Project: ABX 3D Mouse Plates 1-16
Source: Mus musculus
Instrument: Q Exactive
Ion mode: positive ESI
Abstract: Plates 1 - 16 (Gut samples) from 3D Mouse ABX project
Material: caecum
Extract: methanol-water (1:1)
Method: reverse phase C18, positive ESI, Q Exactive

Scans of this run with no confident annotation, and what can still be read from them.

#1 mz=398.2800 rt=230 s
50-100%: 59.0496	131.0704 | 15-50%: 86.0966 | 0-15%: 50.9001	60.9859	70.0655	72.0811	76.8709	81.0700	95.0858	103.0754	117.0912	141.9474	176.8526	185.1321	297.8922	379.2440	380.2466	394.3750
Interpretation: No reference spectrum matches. No formula scored well. Low-mass fragments fit 131.0704 C6H11O3+, 117.0912 C6H13O2+, 103.0754 C5H11O2+, 86.0966 C5H12N+, 72.0811 C4H10N+, 70.0655 C4H8N+, 59.0496 C3H7O+.

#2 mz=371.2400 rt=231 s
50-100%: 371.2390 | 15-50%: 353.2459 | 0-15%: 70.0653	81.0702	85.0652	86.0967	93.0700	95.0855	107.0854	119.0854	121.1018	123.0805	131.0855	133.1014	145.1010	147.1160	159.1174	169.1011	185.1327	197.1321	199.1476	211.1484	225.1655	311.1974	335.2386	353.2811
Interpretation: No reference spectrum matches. No formula scored well. Low-mass fragments fit 169.1011 C13H13+, 159.1174 C12H15+, 147.1160 C11H15+, 145.1010 C11H13+, 133.1014 C10H13+, 131.0855 C10H11+, 123.0805 C8H11O+, 121.1018 C9H13+, 119.0854 C9H11+, 107.0854 C8H11+, 95.0855 C7H11+, 93.0700 C7H9+, 86.0967 C5H12N+, 85.0652 C5H9O+, 81.0702 C6H9+, 70.0653 C4H8N+.

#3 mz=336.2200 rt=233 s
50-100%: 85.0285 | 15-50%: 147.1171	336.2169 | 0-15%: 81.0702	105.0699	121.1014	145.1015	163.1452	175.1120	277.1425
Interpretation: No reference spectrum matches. Tentative formulas, best first: C16H34NO4S+ 0.83. The first would be C16H33NO4S as [M+H]+. If C16H34NO4S+: main product ions: 175.1120 C12H15O+, 147.1171 C11H15+, 105.0699 C8H9+, 85.0285 C4H5O2+, 81.0702 C6H9+.

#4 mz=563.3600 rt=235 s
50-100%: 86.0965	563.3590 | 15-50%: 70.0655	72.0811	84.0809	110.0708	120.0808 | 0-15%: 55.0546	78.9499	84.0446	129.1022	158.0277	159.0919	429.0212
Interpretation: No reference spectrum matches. No formula scored well. Low-mass fragments fit 159.0919 C10H11N2+, 120.0808 C8H10N+, 110.0708 C5H8N3+, 86.0965 C5H12N+, 84.0809 C5H10N+, 84.0446 C4H6NO+, 72.0811 C4H10N+, 70.0655 C4H8N+.

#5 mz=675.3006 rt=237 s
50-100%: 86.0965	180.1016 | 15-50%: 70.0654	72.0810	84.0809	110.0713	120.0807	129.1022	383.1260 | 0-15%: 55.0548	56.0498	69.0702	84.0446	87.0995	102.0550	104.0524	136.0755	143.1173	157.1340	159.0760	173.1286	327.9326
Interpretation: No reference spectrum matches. Tentative formulas, best first: C37H47N4O4S2+ 0.09. Low-mass fragments fit 120.0807 C8H10N+, 110.0713 C5H8N3+, 86.0965 C5H12N+, 84.0809 C5H10N+, 84.0446 C4H6NO+, 72.0810 C4H10N+, 70.0654 C4H8N+, 55.0548 C4H7+.

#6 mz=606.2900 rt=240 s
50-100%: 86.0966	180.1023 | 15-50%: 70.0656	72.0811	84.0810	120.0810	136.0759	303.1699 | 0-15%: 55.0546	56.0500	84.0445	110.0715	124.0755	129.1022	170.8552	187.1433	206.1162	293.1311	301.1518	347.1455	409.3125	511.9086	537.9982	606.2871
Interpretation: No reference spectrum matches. No formula scored well. Low-mass fragments fit 136.0759 C8H10NO+, 120.0810 C8H10N+, 86.0966 C5H12N+, 84.0810 C5H10N+, 84.0445 C4H6NO+, 72.0811 C4H10N+, 70.0656 C4H8N+, 55.0546 C4H7+.

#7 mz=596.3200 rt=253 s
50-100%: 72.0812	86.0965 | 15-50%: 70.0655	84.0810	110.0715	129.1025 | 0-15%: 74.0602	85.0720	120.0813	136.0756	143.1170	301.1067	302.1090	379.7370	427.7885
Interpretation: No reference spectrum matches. No formula scored well. Low-mass fragments fit 129.1025 C6H13N2O+, 120.0813 C8H10N+, 86.0965 C5H12N+, 84.0810 C5H10N+, 74.0602 C3H8NO+, 72.0812 C4H10N+, 70.0655 C4H8N+.

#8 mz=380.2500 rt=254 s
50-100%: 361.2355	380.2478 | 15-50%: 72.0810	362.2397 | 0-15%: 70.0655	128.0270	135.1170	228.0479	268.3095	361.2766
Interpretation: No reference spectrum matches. No formula scored well. Low-mass fragments fit 135.1170 C10H15+, 72.0810 C4H10N+, 70.0655 C4H8N+.

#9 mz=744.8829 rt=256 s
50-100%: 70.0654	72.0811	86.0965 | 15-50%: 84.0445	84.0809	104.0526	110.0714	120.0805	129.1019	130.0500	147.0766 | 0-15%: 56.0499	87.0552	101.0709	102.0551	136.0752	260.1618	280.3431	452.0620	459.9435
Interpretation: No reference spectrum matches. No formula scored well. Low-mass fragments fit 147.0766 C5H11N2O3+, 130.0500 C5H8NO3+, 120.0805 C8H10N+, 110.0714 C5H8N3+, 102.0551 C4H8NO2+, 101.0709 C4H9N2O+, 86.0965 C5H12N+, 84.0809 C5H10N+, 84.0445 C4H6NO+, 72.0811 C4H10N+, 70.0654 C4H8N+, 56.0499 C3H6N+.

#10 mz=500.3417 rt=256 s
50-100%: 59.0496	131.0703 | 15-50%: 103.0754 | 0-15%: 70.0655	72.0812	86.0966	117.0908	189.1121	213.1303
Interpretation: C23H50NO10+; most likely C23H46O10 as [M+NH4]+. No structure assigned. A better scan would help confirm this. Estimated probability 0.73.
Assigned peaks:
  131.0703 C6H11O3+
  117.0908 C6H13O2+
  103.0754 C5H11O2+
  59.0496 C3H7O+

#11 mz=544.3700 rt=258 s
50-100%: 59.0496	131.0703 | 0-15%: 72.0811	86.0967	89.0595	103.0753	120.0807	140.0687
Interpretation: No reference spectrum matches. Tentative formulas, best first: C25H54NO11+ 0.28. Low-mass fragments fit 131.0703 C6H11O3+, 103.0753 C5H11O2+, 86.0967 C5H12N+, 59.0496 C3H7O+.

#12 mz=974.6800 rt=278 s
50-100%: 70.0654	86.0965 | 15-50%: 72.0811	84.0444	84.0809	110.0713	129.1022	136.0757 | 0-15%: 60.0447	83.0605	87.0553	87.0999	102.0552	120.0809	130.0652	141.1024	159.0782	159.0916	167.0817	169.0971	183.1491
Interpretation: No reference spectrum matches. No formula scored well. Low-mass fragments fit 167.0817 C8H11N2O2+, 159.0916 C10H11N2+, 141.1024 C7H13N2O+, 136.0757 C8H10NO+, 130.0652 C9H8N+, 120.0809 C8H10N+, 110.0713 C5H8N3+, 102.0552 C4H8NO2+, 87.0553 C3H7N2O+, 86.0965 C5H12N+, 84.0809 C5H10N+, 84.0444 C4H6NO+, 83.0605 C4H7N2+, 72.0811 C4H10N+, 70.0654 C4H8N+, 60.0447 C2H6NO+.

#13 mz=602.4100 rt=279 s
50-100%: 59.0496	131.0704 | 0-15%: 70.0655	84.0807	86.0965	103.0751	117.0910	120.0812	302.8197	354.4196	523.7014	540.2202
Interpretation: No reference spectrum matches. No formula scored well. Low-mass fragments fit 131.0704 C6H11O3+, 86.0965 C5H12N+, 59.0496 C3H7O+.

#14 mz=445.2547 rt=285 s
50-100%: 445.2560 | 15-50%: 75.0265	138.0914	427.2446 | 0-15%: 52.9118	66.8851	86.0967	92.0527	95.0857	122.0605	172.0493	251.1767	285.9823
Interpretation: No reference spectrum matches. Tentative formulas, best first: C22H41N2O3S2+ 0.09. Precursor loses H2O to 427.2446. Low-mass fragments fit 138.0914 C8H12NO+, 122.0605 C7H8NO+, 95.0857 C7H11+, 86.0967 C5H12N+.

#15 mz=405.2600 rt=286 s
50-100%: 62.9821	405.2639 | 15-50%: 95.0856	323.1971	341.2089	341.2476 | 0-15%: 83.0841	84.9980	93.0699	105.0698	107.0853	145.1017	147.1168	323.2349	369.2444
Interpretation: Tentative composition C22H38NaO5+. Another ion of the same compound would help confirm this. Estimated probability 0.60.
Assigned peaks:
  405.2639 C22H38NaO5+ precursor
  147.1168 C11H15+
  145.1017 C11H13+
  107.0853 C8H11+
  105.0698 C8H9+
  95.0856 C7H11+
  93.0699 C7H9+

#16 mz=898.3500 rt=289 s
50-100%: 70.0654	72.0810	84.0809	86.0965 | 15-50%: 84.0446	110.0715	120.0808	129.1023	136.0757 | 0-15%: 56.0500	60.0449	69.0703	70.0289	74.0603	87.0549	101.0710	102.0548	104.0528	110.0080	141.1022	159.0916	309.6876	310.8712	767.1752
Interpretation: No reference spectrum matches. No formula scored well. Low-mass fragments fit 159.0916 C10H11N2+, 141.1022 C7H13N2O+, 129.1023 C6H13N2O+, 120.0808 C8H10N+, 102.0548 C4H8NO2+, 101.0710 C4H9N2O+, 86.0965 C5H12N+, 84.0809 C5H10N+, 84.0446 C4H6NO+, 74.0603 C3H8NO+, 72.0810 C4H10N+, 70.0654 C4H8N+, 70.0289 C3H4NO+, 69.0703 C5H9+, 56.0500 C3H6N+.

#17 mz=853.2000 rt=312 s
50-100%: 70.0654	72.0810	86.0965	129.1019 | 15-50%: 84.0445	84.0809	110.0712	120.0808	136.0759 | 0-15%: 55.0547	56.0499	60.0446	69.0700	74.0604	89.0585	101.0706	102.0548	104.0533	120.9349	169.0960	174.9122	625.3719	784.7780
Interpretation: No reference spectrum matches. No formula scored well. Low-mass fragments fit 136.0759 C8H10NO+, 120.0808 C8H10N+, 110.0712 C5H8N3+, 102.0548 C4H8NO2+, 101.0706 C4H9N2O+, 86.0965 C5H12N+, 84.0809 C5H10N+, 84.0445 C4H6NO+, 74.0604 C3H8NO+, 72.0810 C4H10N+, 70.0654 C4H8N+, 69.0700 C5H9+, 60.0446 C2H6NO+, 56.0499 C3H6N+, 55.0547 C4H7+.

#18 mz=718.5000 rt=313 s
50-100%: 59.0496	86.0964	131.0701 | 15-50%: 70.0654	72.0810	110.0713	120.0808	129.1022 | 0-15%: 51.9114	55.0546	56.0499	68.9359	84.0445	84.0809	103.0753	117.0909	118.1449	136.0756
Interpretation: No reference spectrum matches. No formula scored well. Low-mass fragments fit 120.0808 C8H10N+, 110.0713 C5H8N3+, 86.0964 C5H12N+, 84.0809 C5H10N+, 84.0445 C4H6NO+, 72.0810 C4H10N+, 70.0654 C4H8N+, 59.0496 C3H7O+, 56.0499 C3H6N+.

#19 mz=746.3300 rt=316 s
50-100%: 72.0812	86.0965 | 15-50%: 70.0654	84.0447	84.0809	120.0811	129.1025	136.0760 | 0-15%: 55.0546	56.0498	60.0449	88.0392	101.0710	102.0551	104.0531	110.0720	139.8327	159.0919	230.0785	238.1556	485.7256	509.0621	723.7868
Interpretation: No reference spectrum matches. Tentative formulas, best first: C41H52N3O6S2+ 0.16. Low-mass fragments fit 159.0919 C10H11N2+, 136.0760 C8H10NO+, 129.1025 C6H13N2O+, 120.0811 C8H10N+, 102.0551 C4H8NO2+, 101.0710 C4H9N2O+, 88.0392 C3H6NO2+, 86.0965 C5H12N+, 84.0809 C5H10N+, 84.0447 C4H6NO+, 72.0812 C4H10N+, 70.0654 C4H8N+, 60.0449 C2H6NO+, 56.0498 C3H6N+, 55.0546 C4H7+.
